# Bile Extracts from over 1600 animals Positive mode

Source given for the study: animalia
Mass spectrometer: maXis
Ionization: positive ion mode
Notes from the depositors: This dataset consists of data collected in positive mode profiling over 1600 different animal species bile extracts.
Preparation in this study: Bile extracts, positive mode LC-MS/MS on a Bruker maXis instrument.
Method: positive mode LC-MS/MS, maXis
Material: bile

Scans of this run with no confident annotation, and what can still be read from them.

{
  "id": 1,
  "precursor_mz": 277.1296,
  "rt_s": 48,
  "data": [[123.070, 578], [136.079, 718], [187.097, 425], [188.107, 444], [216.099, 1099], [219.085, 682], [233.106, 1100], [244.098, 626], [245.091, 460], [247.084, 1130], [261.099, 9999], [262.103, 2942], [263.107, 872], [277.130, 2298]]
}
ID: [M+H]+ of C13H16N4O3; a weak lead is 3-Desmethyltrimethoprim, COc1cc(Cc2cnc(N)nc2N)cc(O)c1OC or something close to it. Class: Phenols.
Ranked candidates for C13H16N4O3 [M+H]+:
4-Desmethyltrimethoprim, COc1cc(Cc2cnc(N)nc2N)cc(OC)c1O, p=0.27
3-Desmethyltrimethoprim, COc1cc(Cc2cnc(N)nc2N)cc(O)c1OC, p=0.10
5-[(2,6-diaminopyrimidin-4-yl)methyl]-2,3-dimethoxyphenol, COc1cc(Cc2cc(=N)[nH]c(=N)[nH]2)cc(O)c1OC (in silico), p=0.03
none of these, p=0.60
Peak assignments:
187.097: C10H11N4+ (loss of C3H6O3)
188.107: C12H14NO+ (loss of CH3N3O2)
247.084: C11H11N4O3+ (loss of C2H6)
261.099: C12H13N4O3+ (loss of CH4)
277.130: C13H17N4O3+ (precursor)

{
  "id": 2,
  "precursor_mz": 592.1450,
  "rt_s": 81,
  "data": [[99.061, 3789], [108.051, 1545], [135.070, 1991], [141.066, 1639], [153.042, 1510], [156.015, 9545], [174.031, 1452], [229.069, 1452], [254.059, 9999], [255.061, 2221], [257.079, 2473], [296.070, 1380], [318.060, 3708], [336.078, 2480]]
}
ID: Ion formula probably C22H30N3O14S+.
Peak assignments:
141.066: C6H9N2O2+
153.042: C7H7NO3+•
156.015: C2H6NO7+
257.079: C10H13N2O6+

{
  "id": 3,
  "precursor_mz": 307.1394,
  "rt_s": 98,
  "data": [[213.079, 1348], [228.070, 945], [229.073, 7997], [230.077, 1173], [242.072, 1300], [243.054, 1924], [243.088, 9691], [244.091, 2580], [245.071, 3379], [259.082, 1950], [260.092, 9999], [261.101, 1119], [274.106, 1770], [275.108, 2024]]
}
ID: Ion formula probably C14H19N4O4+.

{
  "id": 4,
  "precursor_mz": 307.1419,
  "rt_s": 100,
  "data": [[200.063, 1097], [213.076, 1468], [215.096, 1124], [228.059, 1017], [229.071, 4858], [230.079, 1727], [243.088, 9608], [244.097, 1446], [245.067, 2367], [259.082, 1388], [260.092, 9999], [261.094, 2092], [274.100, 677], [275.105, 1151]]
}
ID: Ion formula probably C14H19N4O4+.
Peak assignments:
213.076: C8H11N3O4+•
229.071: C11H9N4O2+ (loss of C3H10O2)
230.079: C11H10N4O2+•
243.088: C12H11N4O2+ (loss of C2H8O2)
245.067: C11H9N4O3+ (loss of C3H10O)
259.082: C12H11N4O3+ (loss of C2H8O)

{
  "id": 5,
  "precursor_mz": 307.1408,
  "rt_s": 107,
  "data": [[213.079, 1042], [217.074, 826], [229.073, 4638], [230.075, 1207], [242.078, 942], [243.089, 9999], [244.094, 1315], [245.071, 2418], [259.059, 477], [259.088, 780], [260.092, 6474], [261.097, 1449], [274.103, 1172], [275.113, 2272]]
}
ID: Ion formula probably C14H19N4O4+.
Peak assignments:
213.079: C13H11NO2+•
229.073: C11H9N4O2+ (loss of C3H10O2)
243.089: C12H11N4O2+ (loss of C2H8O2)
275.113: C13H15N4O3+ (loss of CH4O)

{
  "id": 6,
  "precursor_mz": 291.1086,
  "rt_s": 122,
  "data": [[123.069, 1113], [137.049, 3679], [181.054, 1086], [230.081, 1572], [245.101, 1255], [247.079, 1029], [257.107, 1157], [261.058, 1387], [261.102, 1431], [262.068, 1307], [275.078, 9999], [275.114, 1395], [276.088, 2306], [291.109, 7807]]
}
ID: Likely formula C13H14N4O4 ([M+H]+, ion C13H15N4O4+).
Ranked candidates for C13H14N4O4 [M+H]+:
COc1cc(C(=O)c2cnc(N)nc2N)cc(OC)c1O (in silico), p=0.12
COc1cc(C(=O)c2cnc(N)nc2N)cc(O)c1OC (in silico), p=0.05
none of these, p=0.83
Peak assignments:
137.049: C7H7NO2+•
181.054: C12H7NO+•
275.078: C12H11N4O4+ (loss of CH4)
276.088: C12H12N4O4+•
291.109: C13H15N4O4+ (precursor)

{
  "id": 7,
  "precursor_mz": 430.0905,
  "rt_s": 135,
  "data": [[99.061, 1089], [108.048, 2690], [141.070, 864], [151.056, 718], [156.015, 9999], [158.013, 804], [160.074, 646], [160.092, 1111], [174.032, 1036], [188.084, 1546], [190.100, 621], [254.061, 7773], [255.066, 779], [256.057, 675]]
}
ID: [M+H]+ of C16H19N3O9S; best candidate, uncertain: Cc1cc(N(C2OC(C(=O)O)C(O)C(O)C2O)S(=O)(=O)c2ccc(N)cc2)no1.
Ranked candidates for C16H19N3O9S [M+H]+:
Cc1cc(N(C2OC(C(=O)O)C(O)C(O)C2O)S(=O)(=O)c2ccc(N)cc2)no1, p=0.68
Cc1cc(N(C(=O)C2OC(O)C(O)C(O)C2O)S(=O)(=O)c2ccc(N)cc2)no1, p=0.04
none of these, p=0.28
Peak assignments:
108.048: C3H10NOS+
141.070: C11H9+
156.015: C2H6NO7+
158.013: C2H8NO5S+
174.032: C5H8N3O2S+
254.061: C10H12N3O3S+
256.057: C9H10N3O6+

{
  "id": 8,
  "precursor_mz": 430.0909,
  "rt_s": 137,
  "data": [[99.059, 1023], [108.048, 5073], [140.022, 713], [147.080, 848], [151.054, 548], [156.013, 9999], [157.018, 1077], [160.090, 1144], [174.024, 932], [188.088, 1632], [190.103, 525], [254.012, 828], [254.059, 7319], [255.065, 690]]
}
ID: [M+H]+ of C16H19N3O9S; best candidate, uncertain: Cc1cc(N(C2OC(C(=O)O)C(O)C(O)C2O)S(=O)(=O)c2ccc(N)cc2)no1.
Ranked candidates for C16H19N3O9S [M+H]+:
Cc1cc(N(C2OC(C(=O)O)C(O)C(O)C2O)S(=O)(=O)c2ccc(N)cc2)no1, p=0.70
Cc1cc(N(C(=O)C2OC(O)C(O)C(O)C2O)S(=O)(=O)c2ccc(N)cc2)no1, p=0.04
none of these, p=0.26
Peak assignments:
108.048: C3H10NOS+
147.080: C10H11O+
156.013: C2H6NO7+
160.090: C6H14N3S+
174.024: C2H8NO8+
254.012: C10H8NO5S+
254.059: C10H12N3O3S+

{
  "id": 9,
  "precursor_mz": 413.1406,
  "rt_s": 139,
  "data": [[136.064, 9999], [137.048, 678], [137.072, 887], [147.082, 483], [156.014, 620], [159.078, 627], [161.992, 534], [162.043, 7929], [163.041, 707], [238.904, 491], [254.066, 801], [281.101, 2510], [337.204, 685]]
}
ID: Likely N6-Threonylcarbamoyladenosine, CC(O)C(NC(=O)Nc1ncnc2c1ncn2C1OC(CO)C(O)C1O)C(=O)O (C15H20N6O8, [M+H]+). Class: Purine nucleosides.
Ranked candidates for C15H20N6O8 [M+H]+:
N6-Threonylcarbamoyladenosine, CC(O)C(NC(=O)Nc1ncnc2c1ncn2C1OC(CO)C(O)C1O)C(=O)O, p=0.73
none of these, p=0.27
Peak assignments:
136.064: C7H8N2O+•
137.072: C7H9N2O+
147.082: C10H11O+
156.014: C2H6NO7+
162.043: C8H6N2O2+•
254.066: C11H12NO6+

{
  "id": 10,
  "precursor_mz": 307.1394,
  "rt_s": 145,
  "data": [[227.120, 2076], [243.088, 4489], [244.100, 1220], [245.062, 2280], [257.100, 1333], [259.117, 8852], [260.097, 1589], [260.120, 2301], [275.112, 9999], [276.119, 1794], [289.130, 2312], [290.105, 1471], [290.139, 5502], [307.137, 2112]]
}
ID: Composition C14H19N4O4+; not identified further. A better scan would help confirm this.

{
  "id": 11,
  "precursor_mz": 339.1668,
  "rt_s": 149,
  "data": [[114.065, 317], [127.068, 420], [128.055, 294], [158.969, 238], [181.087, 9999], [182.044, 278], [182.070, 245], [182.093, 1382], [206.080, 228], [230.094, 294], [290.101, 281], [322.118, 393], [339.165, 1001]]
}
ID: Ion formula probably C15H23N4O5+.
Peak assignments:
181.087: C10H13O3+
339.165: C15H23N4O5+ (precursor)

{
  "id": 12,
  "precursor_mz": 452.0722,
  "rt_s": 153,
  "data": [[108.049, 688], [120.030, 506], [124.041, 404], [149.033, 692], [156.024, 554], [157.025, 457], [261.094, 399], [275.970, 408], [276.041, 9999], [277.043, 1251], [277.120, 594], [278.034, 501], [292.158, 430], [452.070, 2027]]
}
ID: [M+Na]+ of C16H19N3O9S; best candidate, uncertain: Cc1cc(N(C2OC(C(=O)O)C(O)C(O)C2O)S(=O)(=O)c2ccc(N)cc2)no1. A better scan would help confirm this.
Ranked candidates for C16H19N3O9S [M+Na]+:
Cc1cc(N(C2OC(C(=O)O)C(O)C(O)C2O)S(=O)(=O)c2ccc(N)cc2)no1, p=0.64
none of these, p=0.36
Peak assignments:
108.049: C3H10NOS+
120.030: C3H6NO4+
149.033: C5H6N2NaO2+
157.025: C5H5N2O4+
277.120: C14H17N2O4+
278.034: C9H12NO7S+
452.070: C16H19N3NaO9S+ (precursor)

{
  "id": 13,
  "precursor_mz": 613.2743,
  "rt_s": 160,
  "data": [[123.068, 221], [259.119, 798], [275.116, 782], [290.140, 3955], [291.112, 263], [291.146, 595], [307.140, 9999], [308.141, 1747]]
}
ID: Likely formula C14H18N4O4 ([2M+H]+, ion C28H37N8O8+). Another ion of the same compound would help confirm this.

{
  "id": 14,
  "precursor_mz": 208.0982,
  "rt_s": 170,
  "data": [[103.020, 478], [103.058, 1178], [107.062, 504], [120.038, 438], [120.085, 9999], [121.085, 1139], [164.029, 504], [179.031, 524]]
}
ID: Ion formula probably C11H14NO3+. A better scan would help confirm this. Some main peaks are unassigned, so the spectrum may be mixed.

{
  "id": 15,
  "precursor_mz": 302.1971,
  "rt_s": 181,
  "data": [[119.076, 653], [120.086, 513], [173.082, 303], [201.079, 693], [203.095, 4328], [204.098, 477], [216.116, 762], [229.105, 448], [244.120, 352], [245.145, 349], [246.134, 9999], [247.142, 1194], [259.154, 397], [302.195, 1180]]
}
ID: [M+H]+ of C16H23N5O; best candidate, uncertain: 2-butan-2-yl-4-(4-piperazin-1-ylphenyl)-1,2,4-triazol-3-one, CCC(C)n1ncn(-c2ccc(N3CCNCC3)cc2)c1=O. A better scan would help confirm this.
Ranked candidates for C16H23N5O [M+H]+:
2-butan-2-yl-4-(4-piperazin-1-ylphenyl)-1,2,4-triazol-3-one, CCC(C)n1ncn(-c2ccc(N3CCNCC3)cc2)c1=O, p=0.62
none of these, p=0.38
Peak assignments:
201.079: C10H9N4O+
246.134: C12H16N5O+ (loss of C4H8)
247.142: C12H17N5O+•
302.195: C16H24N5O+ (precursor)

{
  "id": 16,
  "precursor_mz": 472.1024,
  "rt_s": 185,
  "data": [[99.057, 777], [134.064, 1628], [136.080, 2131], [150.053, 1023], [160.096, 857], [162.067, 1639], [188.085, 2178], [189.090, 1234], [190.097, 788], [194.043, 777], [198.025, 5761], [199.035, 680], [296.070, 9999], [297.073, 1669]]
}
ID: Likely formula C18H21N3O10S ([M+H]+, ion C18H22N3O10S+).
Ranked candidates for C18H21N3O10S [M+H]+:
CC(=O)Nc1ccc(S(=O)(=O)N(c2cc(C)on2)C2OC(C(=O)O)C(O)C(O)C2O)cc1 (in silico), p=0.18
CC(=O)Nc1ccc(S(=O)(=O)Nc2cc(CC3OC(C(=O)O)C(O)C(O)C3O)on2)cc1 (in silico), p=0.03
none of these, p=0.79
Peak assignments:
134.064: C5H12NOS+
136.080: C5H14NOS+
160.096: C7H14NO3+
162.067: C8H8N3O+
188.085: C7H14N3OS+
189.090: C10H11N3O+•
190.097: C10H12N3O+
198.025: C4H8NO8+
199.035: C7H7N2O5+
296.070: C12H14N3O4S+

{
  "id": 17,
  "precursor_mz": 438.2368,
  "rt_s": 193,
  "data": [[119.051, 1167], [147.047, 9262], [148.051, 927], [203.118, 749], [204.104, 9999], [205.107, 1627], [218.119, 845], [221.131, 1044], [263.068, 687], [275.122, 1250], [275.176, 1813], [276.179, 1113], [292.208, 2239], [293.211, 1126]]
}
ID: Likely Dicoumaroyl Spermidine, O=C(C=Cc1ccc(O)cc1)NCCCCNCCCNC(=O)C=Cc1ccc(O)cc1 (C25H31N3O4, [M+H]+). Some main peaks are unassigned, so the spectrum may be mixed.

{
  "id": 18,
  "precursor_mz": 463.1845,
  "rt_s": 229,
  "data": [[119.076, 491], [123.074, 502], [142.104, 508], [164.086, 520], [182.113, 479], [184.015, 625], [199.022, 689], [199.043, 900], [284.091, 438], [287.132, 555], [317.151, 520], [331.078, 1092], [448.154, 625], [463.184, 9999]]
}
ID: Composition C24H28N2NaO6+; not identified further. Another ion of the same compound would help confirm this.

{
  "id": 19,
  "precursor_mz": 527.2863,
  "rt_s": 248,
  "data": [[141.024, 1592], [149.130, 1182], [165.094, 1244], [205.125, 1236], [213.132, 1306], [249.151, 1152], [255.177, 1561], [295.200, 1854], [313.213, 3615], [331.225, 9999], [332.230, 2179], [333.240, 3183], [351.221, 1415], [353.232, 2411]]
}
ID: Ion formula probably C27H43O10+. A better scan would help confirm this.

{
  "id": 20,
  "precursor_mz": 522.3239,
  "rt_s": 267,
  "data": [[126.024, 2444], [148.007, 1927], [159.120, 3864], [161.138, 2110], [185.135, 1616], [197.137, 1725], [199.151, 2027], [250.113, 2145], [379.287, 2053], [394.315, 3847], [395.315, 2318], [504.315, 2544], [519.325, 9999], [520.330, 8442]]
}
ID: Ion formula probably C29H48NO5S+.
Peak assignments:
148.007: C4H6NO3S+
159.120: C9H19S+
185.135: C11H21S+
197.137: C12H21S+
199.151: C12H23S+
250.113: C10H20NO4S+
394.315: C24H44NOS+
395.315: C24H43O4+
504.315: C29H46NO4S+ (loss of H2O)

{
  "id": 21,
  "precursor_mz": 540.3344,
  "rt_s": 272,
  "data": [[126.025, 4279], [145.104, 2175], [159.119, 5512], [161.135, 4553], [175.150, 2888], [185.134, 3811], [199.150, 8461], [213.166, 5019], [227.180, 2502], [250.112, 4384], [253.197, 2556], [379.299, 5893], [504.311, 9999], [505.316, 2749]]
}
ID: Composition C29H50NO6S+; not identified further. Class: Steroids and steroid derivatives.
Peak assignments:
185.134: C14H17+
213.166: C16H21+
227.180: C17H23+
250.112: C10H20NO4S+
379.299: C27H39O+

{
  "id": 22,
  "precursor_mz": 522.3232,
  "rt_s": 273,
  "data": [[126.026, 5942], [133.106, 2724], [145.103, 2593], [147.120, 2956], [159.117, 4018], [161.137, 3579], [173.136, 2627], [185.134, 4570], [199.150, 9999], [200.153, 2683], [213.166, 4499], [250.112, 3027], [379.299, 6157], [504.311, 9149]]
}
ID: Likely formula C29H51NO7S ([M+H-2H2O]+, ion C29H48NO5S+). Class: Steroids and steroid derivatives.
Peak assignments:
133.106: C7H17S+
147.120: C8H19S+
159.117: C12H15+
161.137: C9H21S+
173.136: C10H21S+
185.134: C14H17+
199.150: C15H19+
250.112: C10H20NO4S+
379.299: C27H39O+

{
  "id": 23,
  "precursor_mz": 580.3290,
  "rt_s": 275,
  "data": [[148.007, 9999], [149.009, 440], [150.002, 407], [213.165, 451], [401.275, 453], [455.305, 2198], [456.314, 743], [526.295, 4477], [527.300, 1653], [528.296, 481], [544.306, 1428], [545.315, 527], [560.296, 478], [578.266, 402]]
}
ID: [M+Na]+ of C29H51NO7S; a weak lead is CC(CCCC(C)C1CCC2C3C(O)CC4CC(O)CCC4(C)C3CC(O)C12C)C(=O)NCCS(=O)(=O)O or something close to it. Class: Steroids and steroid derivatives.
Ranked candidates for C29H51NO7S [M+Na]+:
CC(CCCC(C)C1CCC2C3C(O)CC4CC(O)CCC4(C)C3CC(O)C12C)C(=O)NCCS(=O)(=O)O, p=0.20
CC(CCCC(C)C1CCC2C3C(O)CC4CC(O)CC(O)C4(C)C3CCC12C)C(=O)NCCS(=O)(=O)O, p=0.11
none of these, p=0.69
Peak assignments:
148.007: C4H6NO3S+
213.165: C16H21+
401.275: C22H41O4S+
455.305: C22H47O7S+
528.296: C25H47NNaO7S+ (loss of C4H4)

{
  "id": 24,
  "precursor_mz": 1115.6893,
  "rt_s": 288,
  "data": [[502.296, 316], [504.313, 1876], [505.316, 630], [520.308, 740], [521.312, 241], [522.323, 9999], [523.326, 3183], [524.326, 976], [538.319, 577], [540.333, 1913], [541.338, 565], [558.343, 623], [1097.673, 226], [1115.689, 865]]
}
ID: Composition C58H103N2O14S2+; not identified further. Some main peaks are unassigned, so the spectrum may be mixed.

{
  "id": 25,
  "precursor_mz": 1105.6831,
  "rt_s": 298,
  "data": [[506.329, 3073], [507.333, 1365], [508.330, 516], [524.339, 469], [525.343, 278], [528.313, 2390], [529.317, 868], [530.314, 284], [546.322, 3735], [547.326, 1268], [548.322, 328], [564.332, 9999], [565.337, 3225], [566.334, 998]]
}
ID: Ion formula probably C58H102N2NaO12S2+. Some main peaks are unassigned, so the spectrum may be mixed.

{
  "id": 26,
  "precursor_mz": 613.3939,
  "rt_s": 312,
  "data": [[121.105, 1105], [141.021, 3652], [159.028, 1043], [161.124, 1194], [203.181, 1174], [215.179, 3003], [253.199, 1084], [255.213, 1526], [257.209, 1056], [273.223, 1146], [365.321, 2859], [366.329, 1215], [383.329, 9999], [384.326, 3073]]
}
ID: Likely formula C33H56O10 ([M+H]+, ion C33H57O10+).
Ranked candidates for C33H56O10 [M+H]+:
cholestane-3,7,12,25-tetrol-3-glucuronide, CC(CCCC(C)(C)O)C1CCC2C3C(O)CC4CC(OC5OC(C(=O)O)C(O)C(O)C5O)CCC4(C)C3CC(O)C12C, p=0.23
CC(C)CC(CC(C)C1CCC2C3C(O)CC4CC(O)CCC4(C)C3CC(O)C12C)OC1OC(C(=O)O)C(O)C(O)C1O, p=0.05
none of these, p=0.72
Peak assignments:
159.028: C6H7O5+
203.181: C15H23+
215.179: C16H23+
255.213: C19H27+
273.223: C19H29O+
366.329: C27H42+•
383.329: C27H43O+

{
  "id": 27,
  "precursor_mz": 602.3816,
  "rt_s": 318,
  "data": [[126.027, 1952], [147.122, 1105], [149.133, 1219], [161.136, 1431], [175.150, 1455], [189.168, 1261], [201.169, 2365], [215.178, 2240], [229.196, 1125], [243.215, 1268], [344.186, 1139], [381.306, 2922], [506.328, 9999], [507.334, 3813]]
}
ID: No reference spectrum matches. No confident formula. Fragments with one fitting formula: 149.133 C11H17+.

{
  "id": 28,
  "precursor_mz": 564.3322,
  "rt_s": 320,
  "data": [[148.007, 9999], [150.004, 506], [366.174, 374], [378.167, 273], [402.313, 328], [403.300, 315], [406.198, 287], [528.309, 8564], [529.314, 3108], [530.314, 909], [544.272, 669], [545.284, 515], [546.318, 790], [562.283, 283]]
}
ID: Ion formula probably C29H51NNaO6S+. A better scan would help confirm this.

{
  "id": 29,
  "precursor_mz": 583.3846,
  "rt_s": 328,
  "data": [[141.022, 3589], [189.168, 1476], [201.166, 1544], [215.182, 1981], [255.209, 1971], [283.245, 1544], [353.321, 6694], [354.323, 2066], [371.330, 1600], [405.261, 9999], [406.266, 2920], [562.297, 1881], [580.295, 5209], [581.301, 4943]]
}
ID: Ion formula probably C32H55O9+. A better scan would help confirm this. Some main peaks are unassigned, so the spectrum may be mixed.
